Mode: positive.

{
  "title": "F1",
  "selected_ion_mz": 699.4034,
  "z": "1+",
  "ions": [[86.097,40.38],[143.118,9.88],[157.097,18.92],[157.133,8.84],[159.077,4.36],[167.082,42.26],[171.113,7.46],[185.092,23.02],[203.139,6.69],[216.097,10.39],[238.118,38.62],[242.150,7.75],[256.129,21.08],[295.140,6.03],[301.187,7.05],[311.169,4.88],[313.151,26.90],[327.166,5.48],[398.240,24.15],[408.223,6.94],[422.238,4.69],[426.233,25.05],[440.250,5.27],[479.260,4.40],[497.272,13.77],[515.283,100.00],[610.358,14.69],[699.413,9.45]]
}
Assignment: Fragments with one fitting formula: 171.113 C8H15N2O2+, 167.082 C8H11N2O2+, 157.097 C7H13N2O2+, 143.118 C7H15N2O+, 86.097 C5H12N+. Formula: undetermined. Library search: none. It comes off at 4.1 min.

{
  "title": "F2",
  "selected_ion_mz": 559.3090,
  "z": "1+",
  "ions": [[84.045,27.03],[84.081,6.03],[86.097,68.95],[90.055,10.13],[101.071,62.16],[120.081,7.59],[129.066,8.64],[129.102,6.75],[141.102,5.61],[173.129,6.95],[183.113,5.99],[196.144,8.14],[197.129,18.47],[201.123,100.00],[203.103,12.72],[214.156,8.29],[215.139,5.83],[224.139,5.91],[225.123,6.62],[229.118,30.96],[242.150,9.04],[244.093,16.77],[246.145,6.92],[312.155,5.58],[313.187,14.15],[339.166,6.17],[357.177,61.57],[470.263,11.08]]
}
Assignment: Likely formula C24H42N6O9 ([M+H]+, ion C24H43N6O9+). It comes off at 4.1 min.
Candidates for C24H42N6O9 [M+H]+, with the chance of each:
  CC(C)CC(NC(=O)C(N)CC(=O)O)C(=O)NC(CCC(N)=O)C(=O)NC(CC(C)C)C(=O)NC(C)C(=O)O (in silico) 0.10
  none of these 0.90
Peak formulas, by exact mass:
  470.263 C21H36N5O7+
  357.177 C15H25N4O6+
  246.145 C10H20N3O4+
  244.093 C9H14N3O5+
  242.150 C11H20N3O3+
  229.118 C10H17N2O4+
  225.123 C11H17N2O3+
  224.139 C11H18N3O2+
  215.139 C10H19N2O3+
  214.156 C10H20N3O2+
  203.103 C8H15N2O4+
  201.123 C9H17N2O3+
  197.129 C10H17N2O2+
  196.144 C10H18N3O+
  183.113 C9H15N2O2+
  173.129 C8H17N2O2+
  141.102 C7H13N2O+
  129.102 C6H13N2O+
  129.066 C5H9N2O2+
  120.081 C8H10N+
  101.071 C4H9N2O+
  90.055 C3H8NO2+
  86.097 C5H12N+
  84.081 C5H10N+
  84.045 C4H6NO+

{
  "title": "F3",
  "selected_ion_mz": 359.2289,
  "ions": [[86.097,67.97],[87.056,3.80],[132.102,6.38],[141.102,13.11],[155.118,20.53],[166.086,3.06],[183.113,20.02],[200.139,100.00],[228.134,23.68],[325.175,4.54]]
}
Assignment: [M+H]+ of C16H30N4O5; a weak lead is Asn-Leu-Ile, CCC(C)C(NC(=O)C(CC(C)C)NC(=O)C(N)CC(N)=O)C(=O)O or something close to it. Class: Polypeptides. It comes off at 4.1 min.
Peak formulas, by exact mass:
  228.134 C10H18N3O3+
  200.139 C9H18N3O2+
  183.113 C9H15N2O2+
  155.118 C8H15N2O+
  141.102 C7H13N2O+
  132.102 C6H14NO2+
  86.097 C5H12N+

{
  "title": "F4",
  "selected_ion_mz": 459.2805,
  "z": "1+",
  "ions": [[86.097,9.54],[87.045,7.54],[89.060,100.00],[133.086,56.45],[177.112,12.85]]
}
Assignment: [M+H]+ of C20H42O11, probably decaethylene glycol, OCCOCCOCCOCCOCCOCCOCCOCCOCCOCCO. It comes off at 4.1 min.
Candidates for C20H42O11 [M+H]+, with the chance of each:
  decaethylene glycol, OCCOCCOCCOCCOCCOCCOCCOCCOCCOCCO 0.77
  none of these 0.23
Peak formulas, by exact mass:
  177.112 C8H17O4+ from *CCOCCOCCOCCO
  133.086 C6H13O3+ from *CCOCCOCCO
  89.060 C4H9O2+ from *CCOCCO
  87.045 C4H7O2+

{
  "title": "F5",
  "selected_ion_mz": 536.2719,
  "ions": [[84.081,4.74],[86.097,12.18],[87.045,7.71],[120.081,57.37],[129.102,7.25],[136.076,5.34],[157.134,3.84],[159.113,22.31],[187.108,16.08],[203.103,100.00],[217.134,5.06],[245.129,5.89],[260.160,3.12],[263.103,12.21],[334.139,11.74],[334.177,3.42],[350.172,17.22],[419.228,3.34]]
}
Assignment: Likely formula C25H37N5O8 ([M+H]+, ion C25H38N5O8+). It comes off at 4.1 min.
Candidates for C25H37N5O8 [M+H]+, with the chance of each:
  CC(C)C(N)C(=O)NC(CO)C(=O)NC(Cc1ccccc1)C(=O)N1CCCC1C(=O)NC(CO)C(=O)O (in silico) 0.11
  none of these 0.89
Peak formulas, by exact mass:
  350.172 C17H24N3O5+
  334.139 C16H20N3O5+
  263.103 C13H15N2O4+
  245.129 C14H17N2O2+
  217.134 C13H17N2O+
  203.103 C8H15N2O4+
  187.108 C8H15N2O3+
  159.113 C7H15N2O2+
  136.076 C8H10NO+
  129.102 C6H13N2O+
  120.081 C8H10N+
  87.045 C4H7O2+
  86.097 C5H12N+
  84.081 C5H10N+

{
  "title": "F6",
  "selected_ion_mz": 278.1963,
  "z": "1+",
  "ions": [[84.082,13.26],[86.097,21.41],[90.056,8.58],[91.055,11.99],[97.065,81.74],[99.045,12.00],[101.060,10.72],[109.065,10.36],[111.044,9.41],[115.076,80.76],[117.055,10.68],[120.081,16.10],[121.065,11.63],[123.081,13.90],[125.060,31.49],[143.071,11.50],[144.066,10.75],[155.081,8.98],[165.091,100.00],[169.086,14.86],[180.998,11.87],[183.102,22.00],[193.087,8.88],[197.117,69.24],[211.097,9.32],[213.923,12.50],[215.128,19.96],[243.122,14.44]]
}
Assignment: Tentative composition C13H28NO5+. It comes off at 4.0 min.
Peak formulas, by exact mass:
  215.128 C11H19O4+
  197.117 C11H17O3+
  183.102 C10H15O3+
  165.091 C10H13O2+
  144.066 C6H10NO3+
  143.071 C7H11O3+
  125.060 C7H9O2+
  123.081 C8H11O+
  121.065 C8H9O+
  120.081 C8H10N+
  117.055 C5H9O3+
  115.076 C6H11O2+
  111.044 C6H7O2+
  109.065 C7H9O+
  101.060 C5H9O2+
  99.045 C5H7O2+
  97.065 C6H9O+
  91.055 C7H7+
  90.056 C3H8NO2+
  86.097 C5H12N+
  84.082 C5H10N+

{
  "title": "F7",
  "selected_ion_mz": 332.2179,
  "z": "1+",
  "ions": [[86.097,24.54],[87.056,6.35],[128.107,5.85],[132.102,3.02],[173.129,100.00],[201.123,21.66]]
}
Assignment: [M+H]+ of C15H29N3O5; a weak lead is Ser-Ile-Leu, CCC(C)C(NC(=O)C(N)CO)C(=O)NC(CC(C)C)C(=O)O or something close to it. Class: Carboxylic acids and derivatives. It comes off at 4.1 min.
Candidates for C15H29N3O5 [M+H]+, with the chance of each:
  Ser-Ile-Ile, CCC(C)C(NC(=O)C(NC(=O)C(N)CO)C(C)CC)C(=O)O 0.16
  Ser-Ile-Leu, CCC(C)C(NC(=O)C(N)CO)C(=O)NC(CC(C)C)C(=O)O 0.10
  Ser-Leu-Leu, CC(C)CC(NC(=O)C(CC(C)C)NC(=O)C(N)CO)C(=O)O 0.04
  Ser-Leu-Ile, CCC(C)C(NC(=O)C(CC(C)C)NC(=O)C(N)CO)C(=O)O 0.04
  none of these 0.66
Peak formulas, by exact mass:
  201.123 C9H17N2O3+
  173.129 C8H17N2O2+
  128.107 C7H14NO+
  87.056 C3H7N2O+
  86.097 C5H12N+

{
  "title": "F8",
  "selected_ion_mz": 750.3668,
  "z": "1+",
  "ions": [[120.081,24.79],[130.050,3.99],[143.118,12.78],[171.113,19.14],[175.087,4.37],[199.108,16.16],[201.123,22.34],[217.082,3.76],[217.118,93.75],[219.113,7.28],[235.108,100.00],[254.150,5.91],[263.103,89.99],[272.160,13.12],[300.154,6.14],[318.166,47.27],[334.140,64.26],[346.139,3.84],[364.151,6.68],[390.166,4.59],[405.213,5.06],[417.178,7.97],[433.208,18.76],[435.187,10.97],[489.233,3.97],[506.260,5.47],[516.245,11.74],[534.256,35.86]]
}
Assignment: Tentative composition C34H52N7O12+. It comes off at 4.1 min.
Peak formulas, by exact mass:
  435.187 C19H31O11+
  417.178 C20H25N4O6+
  364.151 C17H22N3O6+
  334.140 C16H20N3O5+
  318.166 C13H24N3O6+
  272.160 C12H22N3O4+
  263.103 C13H15N2O4+
  254.150 C12H20N3O3+
  235.108 C12H15N2O3+
  219.113 C12H15N2O2+
  217.118 C9H17N2O4+
  201.123 C9H17N2O3+
  199.108 C9H15N2O3+
  175.087 C10H11N2O+
  171.113 C8H15N2O2+
  143.118 C7H15N2O+
  120.081 C8H10N+

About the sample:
Organism: Pseudo-nitzschia australis
Acquired on: Q Exactive
Material: cell extract
Extract: 20% methanol
Method: Q Exactive, positive mode, top5 DDA
Dataset: Pseudonitzschia Cell Extracts 191228
Tags: Pseudo-Nitzschia, Metabolomics, GNPS
Repository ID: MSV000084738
